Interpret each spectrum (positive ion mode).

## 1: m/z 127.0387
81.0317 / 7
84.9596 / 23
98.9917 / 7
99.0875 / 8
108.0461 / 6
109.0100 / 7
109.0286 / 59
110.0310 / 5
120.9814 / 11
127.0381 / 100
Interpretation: Mass differences fit H2O to 109.0286. Tentative composition C6H7O3+. A better scan would help confirm this. It comes off at 92 s.

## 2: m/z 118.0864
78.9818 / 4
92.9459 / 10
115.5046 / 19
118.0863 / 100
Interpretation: Tentative composition C5H12NO2+. A better scan would help confirm this. It comes off at 133 s.

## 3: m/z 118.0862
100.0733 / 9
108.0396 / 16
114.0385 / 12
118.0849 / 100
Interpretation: Ion formula C5H12NO2+; adduct and structure open. It comes off at 148 s.

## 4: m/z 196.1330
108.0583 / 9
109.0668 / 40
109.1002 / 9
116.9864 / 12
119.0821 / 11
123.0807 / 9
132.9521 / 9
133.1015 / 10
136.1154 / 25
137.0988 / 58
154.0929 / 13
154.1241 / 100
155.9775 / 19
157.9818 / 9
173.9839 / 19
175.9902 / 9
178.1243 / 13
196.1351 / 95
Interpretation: Small ions: 133.1015 C10H13+, 123.0807 C8H11O+. No confident formula. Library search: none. It comes off at 154 s.

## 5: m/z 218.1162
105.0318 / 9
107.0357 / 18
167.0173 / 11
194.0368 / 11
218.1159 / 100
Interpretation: Likely formula C11H17NO2 ([M+Na]+, ion C11H17NNaO2+). This ion alone may not settle the call. It comes off at 154 s.

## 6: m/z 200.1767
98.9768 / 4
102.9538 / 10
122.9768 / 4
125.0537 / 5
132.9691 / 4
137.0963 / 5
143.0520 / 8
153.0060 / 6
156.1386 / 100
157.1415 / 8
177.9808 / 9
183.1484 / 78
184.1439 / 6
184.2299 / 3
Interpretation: Tentative composition C10H22N3O+. This ion alone may not settle the call. It comes off at 168 s.

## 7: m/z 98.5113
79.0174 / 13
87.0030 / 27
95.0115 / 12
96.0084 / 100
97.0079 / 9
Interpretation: No confident formula. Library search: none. It comes off at 210 s.

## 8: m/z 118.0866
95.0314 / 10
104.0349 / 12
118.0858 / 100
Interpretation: Tentative composition C5H12NO2+. A better scan would help confirm this. It comes off at 216 s.

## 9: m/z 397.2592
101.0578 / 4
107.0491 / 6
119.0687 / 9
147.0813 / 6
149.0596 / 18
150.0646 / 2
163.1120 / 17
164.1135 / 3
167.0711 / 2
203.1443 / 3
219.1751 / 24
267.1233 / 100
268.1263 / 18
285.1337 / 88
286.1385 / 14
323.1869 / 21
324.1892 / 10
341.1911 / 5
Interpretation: Fragments: 323.1869 C18H27O5+, 285.1337 C14H21O6+, 267.1233 C14H19O5+, 219.1751 C15H23O+, 163.1120 C11H15O+, 149.0596 C9H9O2+. [M+H]+ of C22H36O6, probably CC(C)(C)c1cc(CCC(=O)OCC(CO)(CO)CO)cc(C(C)(C)C)c1O. Class: Fatty Acyls. It comes off at 227 s.
Structure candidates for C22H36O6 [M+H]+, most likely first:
  CC(C)(C)c1cc(CCC(=O)OCC(CO)(CO)CO)cc(C(C)(C)C)c1O 0.77
  other 0.23

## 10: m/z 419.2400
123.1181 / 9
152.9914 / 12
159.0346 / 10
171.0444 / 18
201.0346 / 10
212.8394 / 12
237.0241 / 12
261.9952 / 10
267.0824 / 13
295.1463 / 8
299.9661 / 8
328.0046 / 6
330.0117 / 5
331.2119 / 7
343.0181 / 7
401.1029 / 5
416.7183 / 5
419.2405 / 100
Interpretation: Tentative composition C24H35O6+. A better scan would help confirm this. It comes off at 228 s.

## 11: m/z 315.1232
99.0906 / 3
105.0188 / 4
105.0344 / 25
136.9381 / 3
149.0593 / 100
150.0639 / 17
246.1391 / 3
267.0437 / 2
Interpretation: Peaks explained: 149.0593 C9H9O2+, 105.0344 C7H5O+, 105.0188 C3H5O4+. [M+H]+ of C18H18O5, probably Diethylene glycol dibenzoate, O=C(OCCOCCOC(=O)c1ccccc1)c1ccccc1. It comes off at 253 s.
Structure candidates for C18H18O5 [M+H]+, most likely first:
  Diethylene glycol dibenzoate, O=C(OCCOCCOC(=O)c1ccccc1)c1ccccc1 0.84
  other 0.16

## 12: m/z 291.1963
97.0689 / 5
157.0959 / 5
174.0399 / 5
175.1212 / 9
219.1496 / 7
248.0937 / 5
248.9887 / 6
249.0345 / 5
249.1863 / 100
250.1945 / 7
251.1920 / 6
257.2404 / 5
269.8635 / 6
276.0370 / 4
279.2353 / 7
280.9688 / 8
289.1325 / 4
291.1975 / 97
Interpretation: Mass differences fit C2H2O to 249.1863. Tentative composition C18H27O3+. It comes off at 269 s.

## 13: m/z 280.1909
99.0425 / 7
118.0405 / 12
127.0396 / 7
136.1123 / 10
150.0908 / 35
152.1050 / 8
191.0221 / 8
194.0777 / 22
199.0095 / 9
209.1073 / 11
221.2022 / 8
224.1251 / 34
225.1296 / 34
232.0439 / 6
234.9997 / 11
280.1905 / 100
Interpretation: Fragment formulas: 150.0908 C9H12NO+, 136.1123 C9H14N+, 127.0396 C6H7O3+. Likely formula C16H25NO3 ([M+H]+, ion C16H26NO3+). It comes off at 280 s.

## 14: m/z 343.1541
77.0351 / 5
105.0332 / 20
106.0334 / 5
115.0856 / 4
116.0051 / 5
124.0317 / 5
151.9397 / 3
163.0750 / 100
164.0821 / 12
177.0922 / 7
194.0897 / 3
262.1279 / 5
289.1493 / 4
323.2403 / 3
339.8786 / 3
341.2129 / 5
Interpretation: [M+H]+ of C20H22O5; probably Di(propylene glycol) dibenzoate, CC(COCC(C)OC(=O)c1ccccc1)OC(=O)c1ccccc1 or a near isomer. A better scan would help confirm this. It comes off at 297 s.
Structure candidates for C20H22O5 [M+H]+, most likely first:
  Di(propylene glycol) dibenzoate, CC(COCC(C)OC(=O)c1ccccc1)OC(=O)c1ccccc1 0.28
  2-(2-benzoyloxypropoxy)propyl benzoate, CC(COC(=O)c1ccccc1)OCC(C)OC(=O)c1ccccc1 0.15
  3-(3-benzoyloxypropoxy)propyl benzoate, O=C(OCCCOCCCOC(=O)c1ccccc1)c1ccccc1 0.07
  other 0.50

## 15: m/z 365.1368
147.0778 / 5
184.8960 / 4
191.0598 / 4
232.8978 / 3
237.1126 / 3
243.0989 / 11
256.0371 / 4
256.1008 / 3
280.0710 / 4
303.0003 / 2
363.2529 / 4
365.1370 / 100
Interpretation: Assigned ions: 243.0989 C13H16NaO3+, 147.0778 C8H12NaO+. Tentative composition C20H22NaO5+. It comes off at 300 s.

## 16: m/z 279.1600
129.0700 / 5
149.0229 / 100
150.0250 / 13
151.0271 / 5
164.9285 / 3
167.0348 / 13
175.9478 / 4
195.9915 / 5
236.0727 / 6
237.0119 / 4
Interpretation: Likely formula C16H22O4 ([M+H]+, ion C16H23O4+). Class: Benzene and substituted derivatives. A better scan would help confirm this. It comes off at 308 s.
Structure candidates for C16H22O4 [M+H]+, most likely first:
  Diisobutyl phthalate, CC(C)COC(=O)c1ccccc1C(=O)OCC(C)C 0.24
  Dibutyl phthalate, CCCCOC(=O)c1ccccc1C(=O)OCCCC 0.04
  Octyl hydrogen phthalate, CCCCCCCCOC(=O)c1ccccc1C(=O)O 0.03
  2-Methyl butyl propyl phthalate, CCCOC(=O)c1ccccc1C(=O)OCC(C)CC 0.03
  other 0.66

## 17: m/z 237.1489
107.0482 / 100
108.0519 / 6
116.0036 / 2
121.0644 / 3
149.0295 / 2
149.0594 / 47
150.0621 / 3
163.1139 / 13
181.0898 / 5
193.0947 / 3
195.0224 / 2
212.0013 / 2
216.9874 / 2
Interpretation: Candidate ion formulas, none certain: C14H21O3+ (score 0.68, explains 42%). Assuming C14H21O3+: fragments: 149.0594 C9H9O2+, 107.0482 C7H7O+. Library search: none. It comes off at 321 s.

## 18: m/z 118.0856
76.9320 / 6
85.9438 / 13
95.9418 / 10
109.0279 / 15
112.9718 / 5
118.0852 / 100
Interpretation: Tentative composition C5H12NO2+. A better scan would help confirm this. It comes off at 336 s.

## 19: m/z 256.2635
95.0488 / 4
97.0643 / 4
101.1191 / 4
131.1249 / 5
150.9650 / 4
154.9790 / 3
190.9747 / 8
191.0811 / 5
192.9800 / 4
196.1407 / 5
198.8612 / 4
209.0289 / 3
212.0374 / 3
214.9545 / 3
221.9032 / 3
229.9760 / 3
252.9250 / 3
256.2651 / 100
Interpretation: Ion formula C16H34NO+; adduct and structure open. A better scan would help confirm this. It comes off at 370 s.

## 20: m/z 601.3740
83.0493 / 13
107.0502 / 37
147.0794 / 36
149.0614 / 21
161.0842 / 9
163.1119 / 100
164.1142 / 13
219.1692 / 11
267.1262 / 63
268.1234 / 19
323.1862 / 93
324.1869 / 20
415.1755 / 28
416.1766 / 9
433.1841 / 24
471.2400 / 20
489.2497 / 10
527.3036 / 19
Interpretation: Tentative composition C35H53O8+. It comes off at 394 s.
Structure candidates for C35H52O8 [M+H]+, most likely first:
  CC(C)(C)c1cc(CCC(=O)OCC(CO)(CO)COC(=O)CCc2cc(C(C)(C)C)c(O)c(C(C)(C)C)c2)ccc1O (in silico) 0.16
  other 0.84

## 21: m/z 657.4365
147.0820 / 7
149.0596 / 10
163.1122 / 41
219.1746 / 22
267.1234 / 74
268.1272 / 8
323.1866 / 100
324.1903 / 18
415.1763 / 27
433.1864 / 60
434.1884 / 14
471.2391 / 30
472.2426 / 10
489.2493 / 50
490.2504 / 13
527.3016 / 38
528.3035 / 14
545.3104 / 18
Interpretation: Assigned ions: 323.1866 C18H27O5+, 267.1234 C14H19O5+. [M+H]+ of C39H60O8; best candidate, uncertain: CC(C)(C)c1cc(CCC(=O)OCC(CO)(CO)COC(=O)CCc2cc(C(C)(C)C)c(O)c(C(C)(C)C)c2)cc(C(C)(C)C)c1O. It comes off at 395 s.
Structure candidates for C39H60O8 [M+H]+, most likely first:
  CC(C)(C)c1cc(CCC(=O)OCC(CO)(CO)COC(=O)CCc2cc(C(C)(C)C)c(O)c(C(C)(C)C)c2)cc(C(C)(C)C)c1O 0.63
  CC(C)(C)c1cc(CCC(=O)OCC(C)(COC(=O)CCc2cc(C(C)(C)C)c(O)c(C(C)(C)C)c2)C(O)O)cc(C(C)(C)C)c1O 0.07
  other 0.30

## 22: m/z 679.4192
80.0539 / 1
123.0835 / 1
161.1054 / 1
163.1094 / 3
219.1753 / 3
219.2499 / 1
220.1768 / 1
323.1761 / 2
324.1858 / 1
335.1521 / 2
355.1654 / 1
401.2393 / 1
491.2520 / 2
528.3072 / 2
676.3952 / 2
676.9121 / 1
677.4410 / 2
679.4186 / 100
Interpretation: Ion formula C39H60NaO8+; adduct and structure open. This ion alone may not settle the call. It comes off at 395 s.

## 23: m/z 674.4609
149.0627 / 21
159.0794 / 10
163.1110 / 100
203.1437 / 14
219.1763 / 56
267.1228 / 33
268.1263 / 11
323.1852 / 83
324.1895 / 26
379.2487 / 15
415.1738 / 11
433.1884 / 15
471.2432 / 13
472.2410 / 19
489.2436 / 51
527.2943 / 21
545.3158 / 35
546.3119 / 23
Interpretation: Ion formula C39H64NO8+; adduct and structure open. A better scan would help confirm this. It comes off at 395 s.

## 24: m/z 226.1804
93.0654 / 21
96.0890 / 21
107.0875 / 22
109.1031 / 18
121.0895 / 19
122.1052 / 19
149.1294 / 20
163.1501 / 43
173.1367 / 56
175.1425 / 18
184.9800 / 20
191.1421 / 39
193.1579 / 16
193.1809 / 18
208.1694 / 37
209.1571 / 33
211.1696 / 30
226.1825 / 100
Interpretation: Mass differences fit H2O to 208.1694, H2O + NH3 to 191.1421. No confident formula. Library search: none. It comes off at 408 s.

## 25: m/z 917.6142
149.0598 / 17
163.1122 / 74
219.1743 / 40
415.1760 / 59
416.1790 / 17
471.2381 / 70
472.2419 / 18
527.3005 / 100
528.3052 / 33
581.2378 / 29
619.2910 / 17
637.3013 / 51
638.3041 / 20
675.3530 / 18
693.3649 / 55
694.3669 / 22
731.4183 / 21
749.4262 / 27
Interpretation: Assigned ions: 693.3649 C40H53O10+, 637.3013 C36H45O10+, 527.3005 C31H43O7+, 471.2381 C27H35O7+, 415.1760 C23H27O7+, 163.1122 C11H15O+. [M+H]+ of C56H84O10; best candidate, uncertain: CC(C)(C)c1cc(CCC(=O)OCC(CO)(COC(=O)CCc2cc(C(C)(C)C)c(O)c(C(C)(C)C)c2)COC(=O)CCc2cc(C(C)(C)C)c(O)c(C(C)(C)C)c2)cc(C(C)(C)C)c1O. It comes off at 495 s.
Structure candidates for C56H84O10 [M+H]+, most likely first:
  CC(C)(C)c1cc(CCC(=O)OCC(CO)(COC(=O)CCc2cc(C(C)(C)C)c(O)c(C(C)(C)C)c2)COC(=O)CCc2cc(C(C)(C)C)c(O)c(C(C)(C)C)c2)cc(C(C)(C)C)c1O 0.69
  other 0.31

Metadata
Sample metadata: a blank or control run
